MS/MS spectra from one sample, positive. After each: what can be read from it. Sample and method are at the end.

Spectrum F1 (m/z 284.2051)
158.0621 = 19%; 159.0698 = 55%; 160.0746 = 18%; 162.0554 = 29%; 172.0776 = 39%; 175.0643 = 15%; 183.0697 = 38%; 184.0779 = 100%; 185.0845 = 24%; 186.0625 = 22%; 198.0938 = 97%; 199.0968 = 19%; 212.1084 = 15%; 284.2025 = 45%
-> Probably not a sample metabolite as such: calcium adduct ion, CaC15H32O2+. A better scan would help confirm this. Confidence 0.67. tR 259 s.

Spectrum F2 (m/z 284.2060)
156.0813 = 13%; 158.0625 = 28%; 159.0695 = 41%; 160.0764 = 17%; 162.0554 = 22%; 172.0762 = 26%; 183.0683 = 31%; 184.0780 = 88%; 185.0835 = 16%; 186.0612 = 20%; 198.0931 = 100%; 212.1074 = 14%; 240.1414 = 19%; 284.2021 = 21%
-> Probably not a sample metabolite as such: calcium adduct ion, CaC15H32O2+. A better scan would help confirm this. Confidence 0.67. tR 263 s.

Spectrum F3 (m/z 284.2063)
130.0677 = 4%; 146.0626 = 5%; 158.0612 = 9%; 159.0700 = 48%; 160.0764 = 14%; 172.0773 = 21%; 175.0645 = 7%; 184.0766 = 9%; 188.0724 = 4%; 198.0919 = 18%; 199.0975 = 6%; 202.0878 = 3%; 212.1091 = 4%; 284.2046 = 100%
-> Probably not a sample metabolite as such: calcium adduct ion, CaC15H32O2+. A better scan would help confirm this. Confidence 0.73. tR 270 s.

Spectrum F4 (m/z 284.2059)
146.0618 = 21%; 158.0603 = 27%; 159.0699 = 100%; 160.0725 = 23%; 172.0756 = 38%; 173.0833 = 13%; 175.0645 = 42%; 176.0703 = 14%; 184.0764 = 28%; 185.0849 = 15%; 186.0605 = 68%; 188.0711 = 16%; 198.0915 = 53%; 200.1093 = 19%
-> C19H26NO+; most likely C19H25NO as [M+H]+. No structure assigned. tR 272 s.

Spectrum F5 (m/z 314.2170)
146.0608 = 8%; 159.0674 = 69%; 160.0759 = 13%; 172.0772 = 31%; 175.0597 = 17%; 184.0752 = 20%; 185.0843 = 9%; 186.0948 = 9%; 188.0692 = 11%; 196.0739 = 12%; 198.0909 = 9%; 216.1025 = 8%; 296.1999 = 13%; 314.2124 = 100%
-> C20H28NO2+; most likely C20H27NO2 as [M+H]+. No structure assigned. Confidence 0.74. tR 274 s.
Peak assignments: 314.2124 precursor; 296.1999 C20H26NO+ (H2O lost); 216.1025 C13H14NO2+ (C7H14 lost); 198.0909 C13H12NO+ (C7H16O lost); 188.0692 C11H10NO2+ (C9H18 lost); 184.0752 C12H10NO+ (C8H18O lost); 172.0772 C11H10NO+ (C9H18O lost); 160.0759 C10H10NO+ (C10H18O lost); 146.0608 C9H8NO+ (C11H20O lost)

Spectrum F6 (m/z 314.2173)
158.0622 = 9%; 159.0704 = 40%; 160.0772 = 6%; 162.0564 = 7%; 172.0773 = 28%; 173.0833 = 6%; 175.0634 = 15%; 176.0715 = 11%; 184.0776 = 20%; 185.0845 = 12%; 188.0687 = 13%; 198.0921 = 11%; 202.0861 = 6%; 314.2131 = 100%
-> Probably not a sample metabolite as such: calcium adduct ion, CaC17H33NNa+. Confidence 0.66. tR 276 s.

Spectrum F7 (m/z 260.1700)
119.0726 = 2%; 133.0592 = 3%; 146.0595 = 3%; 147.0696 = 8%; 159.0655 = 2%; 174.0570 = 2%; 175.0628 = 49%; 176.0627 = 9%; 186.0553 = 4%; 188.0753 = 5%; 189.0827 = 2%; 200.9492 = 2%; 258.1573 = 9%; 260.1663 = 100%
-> Probably not a sample metabolite as such: calcium adduct ion, CaC15H26N+. A better scan would help confirm this. Confidence 0.71. tR 276 s.

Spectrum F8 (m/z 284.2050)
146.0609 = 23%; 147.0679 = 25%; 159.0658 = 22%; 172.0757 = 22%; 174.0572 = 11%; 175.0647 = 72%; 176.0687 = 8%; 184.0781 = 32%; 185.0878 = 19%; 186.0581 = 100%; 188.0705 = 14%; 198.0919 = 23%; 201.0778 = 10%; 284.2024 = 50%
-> Tentative composition C19H26NO+. A better scan would help confirm this. Much of the strong signal is not assigned to this ion. tR 278 s.

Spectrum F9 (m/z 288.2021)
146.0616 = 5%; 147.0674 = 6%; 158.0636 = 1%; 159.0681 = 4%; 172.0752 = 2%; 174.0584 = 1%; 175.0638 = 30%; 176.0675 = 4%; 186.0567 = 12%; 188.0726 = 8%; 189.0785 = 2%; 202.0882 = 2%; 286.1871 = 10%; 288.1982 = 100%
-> Probably not a sample metabolite as such: magnesium adduct ion, MgC14H29N2ONa+. Confidence 0.58. tR 282 s.

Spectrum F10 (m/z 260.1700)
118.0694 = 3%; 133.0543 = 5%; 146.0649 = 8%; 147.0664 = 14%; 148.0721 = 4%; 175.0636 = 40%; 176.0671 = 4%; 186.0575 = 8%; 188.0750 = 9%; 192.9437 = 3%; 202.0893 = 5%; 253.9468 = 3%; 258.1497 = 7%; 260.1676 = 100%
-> Probably not a sample metabolite as such: calcium adduct ion, CaC15H26N+. A better scan would help confirm this. Confidence 0.72. tR 282 s.

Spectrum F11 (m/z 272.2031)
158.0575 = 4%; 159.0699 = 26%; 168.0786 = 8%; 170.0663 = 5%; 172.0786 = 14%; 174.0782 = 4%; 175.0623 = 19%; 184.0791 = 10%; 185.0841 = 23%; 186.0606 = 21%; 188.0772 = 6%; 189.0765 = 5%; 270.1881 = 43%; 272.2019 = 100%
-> Tentative composition C18H26NO+. A better scan would help confirm this. Much of the strong signal is not assigned to this ion. tR 282 s.

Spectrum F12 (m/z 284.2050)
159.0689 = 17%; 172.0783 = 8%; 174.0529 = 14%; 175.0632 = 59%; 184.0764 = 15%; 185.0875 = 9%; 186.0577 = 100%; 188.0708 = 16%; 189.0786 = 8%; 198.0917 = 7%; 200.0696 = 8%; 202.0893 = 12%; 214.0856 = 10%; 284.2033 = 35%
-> Tentative composition C19H26NO+. A better scan would help confirm this. Much of the strong signal is not assigned to this ion. tR 282 s.

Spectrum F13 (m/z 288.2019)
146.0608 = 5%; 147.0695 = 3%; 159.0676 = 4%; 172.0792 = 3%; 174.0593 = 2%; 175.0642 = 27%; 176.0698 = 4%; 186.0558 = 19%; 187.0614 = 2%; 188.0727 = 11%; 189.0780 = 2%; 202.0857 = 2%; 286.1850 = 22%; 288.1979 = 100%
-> Probably not a sample metabolite as such: calcium adduct ion, CaC17H30N+. Confidence 0.56. tR 284 s.

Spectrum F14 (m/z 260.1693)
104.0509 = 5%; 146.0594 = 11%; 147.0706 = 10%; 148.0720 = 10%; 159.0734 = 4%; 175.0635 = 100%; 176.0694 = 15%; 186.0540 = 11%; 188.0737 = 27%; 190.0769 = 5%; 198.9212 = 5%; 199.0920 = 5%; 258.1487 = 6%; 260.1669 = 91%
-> Probably not a sample metabolite as such: calcium adduct ion, CaC15H26N+. A better scan would help confirm this. Confidence 0.58. tR 284 s.

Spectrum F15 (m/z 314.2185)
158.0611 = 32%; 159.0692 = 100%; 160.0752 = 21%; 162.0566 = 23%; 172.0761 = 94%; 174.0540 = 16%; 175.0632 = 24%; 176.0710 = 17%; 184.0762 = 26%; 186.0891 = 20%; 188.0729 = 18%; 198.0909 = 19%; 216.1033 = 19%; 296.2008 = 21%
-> Probably not a sample metabolite as such: calcium adduct ion, CaC17H33NNa+. Confidence 0.66. tR 286 s.

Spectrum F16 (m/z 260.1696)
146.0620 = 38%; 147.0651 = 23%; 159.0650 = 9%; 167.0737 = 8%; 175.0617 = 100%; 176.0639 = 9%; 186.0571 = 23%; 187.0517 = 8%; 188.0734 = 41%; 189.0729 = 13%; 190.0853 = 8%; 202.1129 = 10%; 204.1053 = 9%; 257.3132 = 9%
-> Probably not a sample metabolite as such: calcium adduct ion, CaC15H26N+. A better scan would help confirm this. Confidence 0.70. tR 286 s.

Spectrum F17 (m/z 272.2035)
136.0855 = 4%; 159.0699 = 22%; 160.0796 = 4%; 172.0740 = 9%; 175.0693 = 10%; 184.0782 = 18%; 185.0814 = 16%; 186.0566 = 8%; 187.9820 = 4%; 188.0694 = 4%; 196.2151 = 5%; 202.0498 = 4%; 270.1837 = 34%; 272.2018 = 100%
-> C18H26NO+; most likely C18H25NO as [M+H]+. No structure assigned. tR 286 s.

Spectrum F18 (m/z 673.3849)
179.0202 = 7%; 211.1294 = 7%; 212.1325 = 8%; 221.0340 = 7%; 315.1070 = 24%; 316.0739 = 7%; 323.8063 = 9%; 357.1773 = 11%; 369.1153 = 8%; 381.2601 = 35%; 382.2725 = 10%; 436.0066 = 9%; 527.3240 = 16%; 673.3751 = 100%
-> Tentative composition C32H58NaO13+. A better scan would help confirm this. Confidence 0.73. tR 287 s.
Chance of each structure for C32H58O13 [M+Na]+: 24% Rha-Rha-C10-C10, CCCCCCCC(CC(=O)O)OC(=O)CC(CCCCCCC)OC1OC(C)C(O)C(O)C1OC1OC(C)C(O)C(O)C1O; 6% CCCCCC(C)C(CC(=O)O)OC(=O)CC(OC1OC(C)C(O)C(O)C1OC1OC(C)C(O)C(O)C1O)C(C)CCCCC; 6% CCCCCCCC(CC(=O)O)OC(=O)CC(CCCCCCC)OC1OC(C)C(O)C(OC2OC(C)C(O)C(O)C2O)C1O; 64% other
Peak assignments: 673.3751 precursor; 357.1773 C14H29O10+; 211.1294 C10H20NaO3+; 179.0202 C5H7O7+

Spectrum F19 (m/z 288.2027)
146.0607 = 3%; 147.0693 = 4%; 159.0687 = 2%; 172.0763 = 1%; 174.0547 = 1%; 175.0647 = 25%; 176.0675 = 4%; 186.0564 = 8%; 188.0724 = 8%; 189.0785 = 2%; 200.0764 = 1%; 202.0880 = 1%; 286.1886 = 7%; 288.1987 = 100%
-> Probably not a sample metabolite as such: magnesium adduct ion, MgC14H29N2ONa+. Confidence 0.58. tR 288 s.

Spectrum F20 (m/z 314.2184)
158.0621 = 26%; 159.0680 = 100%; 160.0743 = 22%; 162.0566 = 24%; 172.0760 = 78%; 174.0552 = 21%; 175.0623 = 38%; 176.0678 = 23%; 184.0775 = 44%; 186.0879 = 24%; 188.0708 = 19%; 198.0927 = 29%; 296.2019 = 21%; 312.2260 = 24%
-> Probably not a sample metabolite as such: calcium adduct ion, CaC17H33NNa+. Confidence 0.66. tR 288 s.

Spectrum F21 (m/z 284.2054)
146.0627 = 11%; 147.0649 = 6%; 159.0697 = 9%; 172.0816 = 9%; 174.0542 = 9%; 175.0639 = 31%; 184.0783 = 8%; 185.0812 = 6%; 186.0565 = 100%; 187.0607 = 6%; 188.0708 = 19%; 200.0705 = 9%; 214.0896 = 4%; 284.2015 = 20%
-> Probably not a sample metabolite as such: calcium adduct ion, CaC15H32O2+. A better scan would help confirm this. Confidence 0.74. tR 289 s.

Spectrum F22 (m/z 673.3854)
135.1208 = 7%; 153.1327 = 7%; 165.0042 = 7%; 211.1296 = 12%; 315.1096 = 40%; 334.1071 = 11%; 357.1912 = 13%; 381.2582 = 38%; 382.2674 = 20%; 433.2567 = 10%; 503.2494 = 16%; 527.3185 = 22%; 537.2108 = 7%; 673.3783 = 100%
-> Tentative composition C32H58NaO13+. A better scan would help confirm this. Confidence 0.70. tR 289 s.
Chance of each structure for C32H58O13 [M+Na]+: 24% Rha-Rha-C10-C10, CCCCCCCC(CC(=O)O)OC(=O)CC(CCCCCCC)OC1OC(C)C(O)C(O)C1OC1OC(C)C(O)C(O)C1O; 6% CCCCCCCC(CC(=O)O)OC(=O)CC(CCCCCCC)OC1OC(C)C(O)C(OC2OC(C)C(O)C(O)C2O)C1O; 4% CCCCCC(C)C(CC(=O)O)OC(=O)CC(OC1OC(C)C(O)C(O)C1OC1OC(C)C(O)C(O)C1O)C(C)CCCCC; 66% other
Peak assignments: 673.3783 precursor; 527.3185 C26H48NaO9+ (C6H10O4 lost); 433.2567 C23H38NaO6+; 381.2582 C20H38NaO5+; 315.1096 C14H19O8+; 211.1296 C10H20NaO3+; 165.0042 C4H5O7+

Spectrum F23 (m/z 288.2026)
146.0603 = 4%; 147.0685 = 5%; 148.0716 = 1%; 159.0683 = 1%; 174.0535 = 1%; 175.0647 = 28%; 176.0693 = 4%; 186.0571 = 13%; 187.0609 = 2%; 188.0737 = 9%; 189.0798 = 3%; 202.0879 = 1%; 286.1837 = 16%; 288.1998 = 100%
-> Probably not a sample metabolite as such: calcium adduct ion, CaC17H30N+. Confidence 0.56. tR 290 s.

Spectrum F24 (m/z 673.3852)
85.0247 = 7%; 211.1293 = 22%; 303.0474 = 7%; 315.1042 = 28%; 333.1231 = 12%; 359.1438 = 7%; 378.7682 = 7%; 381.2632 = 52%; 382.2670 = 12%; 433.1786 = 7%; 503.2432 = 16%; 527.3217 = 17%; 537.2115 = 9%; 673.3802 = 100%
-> Tentative composition C32H58NaO13+. A better scan would help confirm this. Confidence 0.54. tR 291 s.
Chance of each structure for C32H58O13 [M+Na]+: 29% Rha-Rha-C10-C10, CCCCCCCC(CC(=O)O)OC(=O)CC(CCCCCCC)OC1OC(C)C(O)C(O)C1OC1OC(C)C(O)C(O)C1O; 71% other
Peak assignments: 673.3802 precursor; 211.1293 C10H20NaO3+; 85.0247 C2H6NaO2+

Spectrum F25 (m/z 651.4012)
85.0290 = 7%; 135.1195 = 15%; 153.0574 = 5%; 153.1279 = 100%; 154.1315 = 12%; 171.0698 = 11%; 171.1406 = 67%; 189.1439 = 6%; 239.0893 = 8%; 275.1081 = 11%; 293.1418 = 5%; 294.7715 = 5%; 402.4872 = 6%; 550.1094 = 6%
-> C32H59O13+; most likely C32H58O13 as [M+H]+. No structure assigned. A better scan would help confirm this. Confidence 0.71. tR 291 s.
Chance of each structure for C32H58O13 [M+H]+: 29% CCCCCCCC(CC(=O)O)OC(=O)CC(CCCCCCC)OC1OC(C)C(O)C(OC2OC(C)C(O)C(O)C2O)C1O; 25% Rha-Rha-C10-C10, CCCCCCCC(CC(=O)O)OC(=O)CC(CCCCCCC)OC1OC(C)C(O)C(O)C1OC1OC(C)C(O)C(O)C1O; 3% CCCCCCCC(CC(=O)O)OC(=O)CC(CCCCCCC)OC1(OC2OC(C)C(O)C(O)C2O)COC(C)C(O)C1O; 43% other
Peak assignments: 293.1418 C16H21O5+; 275.1081 C19H15O2+; 239.0893 C12H15O5+; 153.1279 C10H17O+; 85.0290 C4H5O2+

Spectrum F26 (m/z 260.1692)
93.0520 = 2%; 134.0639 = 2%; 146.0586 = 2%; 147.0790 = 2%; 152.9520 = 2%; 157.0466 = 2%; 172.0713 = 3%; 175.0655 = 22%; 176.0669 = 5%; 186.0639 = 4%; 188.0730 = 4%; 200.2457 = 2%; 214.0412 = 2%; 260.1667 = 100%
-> Probably not a sample metabolite as such: calcium adduct ion, CaC15H26N+. A better scan would help confirm this. Confidence 0.64. tR 295 s.

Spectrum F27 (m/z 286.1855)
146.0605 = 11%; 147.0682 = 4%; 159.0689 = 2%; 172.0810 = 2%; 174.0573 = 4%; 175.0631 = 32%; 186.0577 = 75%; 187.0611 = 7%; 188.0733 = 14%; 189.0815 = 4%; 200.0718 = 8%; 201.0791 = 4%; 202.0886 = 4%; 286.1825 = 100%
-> Probably not a sample metabolite as such: calcium adduct ion, CaC15H29NNa+. Confidence 0.79. tR 297 s.

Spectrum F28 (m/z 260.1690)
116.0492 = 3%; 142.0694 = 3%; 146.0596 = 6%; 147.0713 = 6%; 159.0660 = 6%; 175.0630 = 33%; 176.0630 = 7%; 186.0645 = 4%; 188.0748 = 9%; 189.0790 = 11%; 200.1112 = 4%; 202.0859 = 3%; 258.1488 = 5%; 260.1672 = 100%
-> C16H22NO2+; most likely C16H21NO2 as [M+H]+. No structure assigned. Confidence 0.74. tR 297 s.
Chance of each structure for C16H21NO2 [M+H]+: 24% 2-heptyl-3-hydroxy-4(1H)-Quinolone, CCCCCCCc1nc2ccccc2c(O)c1O; 76% other
Peak assignments: 260.1672 precursor; 202.0859 C12H12NO2+ (C4H10 lost); 146.0596 C9H8NO+ (C7H14O lost); 116.0492 C8H6N+ (C8H16O2 lost)

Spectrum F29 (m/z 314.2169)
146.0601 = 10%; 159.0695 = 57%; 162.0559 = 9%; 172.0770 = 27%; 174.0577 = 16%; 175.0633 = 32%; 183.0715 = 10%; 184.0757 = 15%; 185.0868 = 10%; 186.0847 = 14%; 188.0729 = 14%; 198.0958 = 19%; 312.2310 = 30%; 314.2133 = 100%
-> C20H28NO2+; most likely C20H27NO2 as [M+H]+. No structure assigned. Confidence 0.70. tR 299 s.
Chance of each structure for C20H27NO2 [M+H]+: 7% 1-hydroxy-2-[(Z)-undec-4-enyl]quinolin-4-one, CCCCCCC=CCCCc1cc(=O)c2ccccc2n1O; 5% 1-methoxy-3-methyl-2-[(E)-non-2-enyl]quinolin-4-one, CCCCCCC=CCc1c(C)c(=O)c2ccccc2n1OC; 88% other
Peak assignments: 314.2133 precursor; 184.0757 C12H10NO+ (C8H18O lost); 172.0770 C11H10NO+ (C9H18O lost); 162.0559 C9H8NO2+ (C11H20 lost); 146.0601 C9H8NO+ (C11H20O lost)

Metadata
Organism or sample type: Pseudomonas aeruginosa
Instrument: microTOF LC
Sample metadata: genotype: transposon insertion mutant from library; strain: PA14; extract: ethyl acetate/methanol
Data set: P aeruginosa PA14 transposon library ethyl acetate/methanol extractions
Tags: proteomics
MassIVE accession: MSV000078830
